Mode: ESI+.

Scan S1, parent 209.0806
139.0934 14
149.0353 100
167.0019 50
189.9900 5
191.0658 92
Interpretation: Likely formula C11H12O4 ([M+H]+, ion C11H13O4+). Much of the strong signal is not assigned to this ion. It comes off at 74.6 min.

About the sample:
Organism: Homo sapiens
Acquired on: LTQ Orbitrap Velos
Run details: treatment: icMERS-CoV infection; extract: MPLEx chloroform phase (lipids); material: primary human microvascular endothelial cells; method: lipidomics, positive mode, HSS T3 column, LTQ Orbitrap Velos; time: 24 h
Data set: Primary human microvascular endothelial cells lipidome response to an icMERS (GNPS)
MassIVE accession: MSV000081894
